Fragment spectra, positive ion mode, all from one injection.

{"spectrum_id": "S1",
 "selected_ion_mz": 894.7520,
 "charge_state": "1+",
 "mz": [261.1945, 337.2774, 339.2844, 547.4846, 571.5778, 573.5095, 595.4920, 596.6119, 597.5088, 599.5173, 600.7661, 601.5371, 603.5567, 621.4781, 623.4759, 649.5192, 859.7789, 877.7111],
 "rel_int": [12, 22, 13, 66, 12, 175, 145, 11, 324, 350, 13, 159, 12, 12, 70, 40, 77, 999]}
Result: The ion is C57H100NO6+. RT = 26.5 min

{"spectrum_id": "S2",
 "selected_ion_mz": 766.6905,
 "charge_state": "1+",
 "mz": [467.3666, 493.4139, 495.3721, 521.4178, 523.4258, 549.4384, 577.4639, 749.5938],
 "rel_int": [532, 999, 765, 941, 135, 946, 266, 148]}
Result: Tentative composition C47H92NO6+. Some main peaks are unassigned, so the spectrum may be mixed. RT = 26.5 min

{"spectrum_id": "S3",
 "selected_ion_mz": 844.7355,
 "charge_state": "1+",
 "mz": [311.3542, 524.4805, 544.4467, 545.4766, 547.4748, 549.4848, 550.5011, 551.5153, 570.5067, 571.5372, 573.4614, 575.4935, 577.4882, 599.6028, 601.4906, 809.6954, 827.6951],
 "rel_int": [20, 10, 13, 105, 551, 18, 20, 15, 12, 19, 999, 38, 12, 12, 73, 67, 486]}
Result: The ion is C53H98NO6+. A better scan would help confirm this. RT = 26.6 min

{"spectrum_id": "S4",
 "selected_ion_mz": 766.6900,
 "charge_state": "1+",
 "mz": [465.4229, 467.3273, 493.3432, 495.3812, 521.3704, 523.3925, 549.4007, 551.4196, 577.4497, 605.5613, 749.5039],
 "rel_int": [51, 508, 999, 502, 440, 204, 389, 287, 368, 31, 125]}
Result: The ion is C47H92NO6+. A better scan would help confirm this. Some main peaks are unassigned, so the spectrum may be mixed. RT = 26.6 min

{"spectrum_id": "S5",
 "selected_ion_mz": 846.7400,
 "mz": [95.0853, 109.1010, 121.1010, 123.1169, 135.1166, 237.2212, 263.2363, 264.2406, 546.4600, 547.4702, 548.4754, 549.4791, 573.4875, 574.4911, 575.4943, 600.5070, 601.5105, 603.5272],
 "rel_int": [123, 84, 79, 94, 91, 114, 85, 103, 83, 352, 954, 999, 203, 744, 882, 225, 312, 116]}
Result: Low-mass fragments fit 135.1166 C10H15+, 123.1169 C9H15+, 121.1010 C9H13+, 109.1010 C8H13+, 95.0853 C7H11+. RT = 26.6 min

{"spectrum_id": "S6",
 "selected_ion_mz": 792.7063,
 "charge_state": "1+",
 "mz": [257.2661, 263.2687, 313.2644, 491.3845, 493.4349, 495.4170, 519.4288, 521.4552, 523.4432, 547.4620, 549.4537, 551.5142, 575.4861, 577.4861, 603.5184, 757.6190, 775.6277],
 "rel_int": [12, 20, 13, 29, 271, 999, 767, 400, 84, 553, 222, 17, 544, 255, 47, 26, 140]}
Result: The ion is C49H94NO6+. RT = 26.6 min

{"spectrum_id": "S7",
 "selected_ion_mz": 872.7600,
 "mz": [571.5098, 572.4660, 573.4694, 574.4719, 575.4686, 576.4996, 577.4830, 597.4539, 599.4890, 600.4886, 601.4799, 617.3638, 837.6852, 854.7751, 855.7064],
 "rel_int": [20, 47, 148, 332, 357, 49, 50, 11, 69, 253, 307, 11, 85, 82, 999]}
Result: Tentative composition C55H100NO6+. The selected precursor is its M+2 isotope peak. RT = 26.7 min

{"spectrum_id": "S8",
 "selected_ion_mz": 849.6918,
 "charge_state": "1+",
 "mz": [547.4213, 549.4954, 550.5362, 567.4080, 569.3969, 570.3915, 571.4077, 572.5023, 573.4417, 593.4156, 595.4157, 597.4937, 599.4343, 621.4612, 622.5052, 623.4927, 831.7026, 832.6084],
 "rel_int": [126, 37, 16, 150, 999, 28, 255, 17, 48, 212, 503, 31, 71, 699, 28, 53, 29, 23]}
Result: The ion is C53H94NaO6+. A better scan would help confirm this. Some main peaks are unassigned, so the spectrum may be mixed. RT = 26.7 min

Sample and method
Organism: Homo sapiens
MS platform: LTQ Velos ETD
Sample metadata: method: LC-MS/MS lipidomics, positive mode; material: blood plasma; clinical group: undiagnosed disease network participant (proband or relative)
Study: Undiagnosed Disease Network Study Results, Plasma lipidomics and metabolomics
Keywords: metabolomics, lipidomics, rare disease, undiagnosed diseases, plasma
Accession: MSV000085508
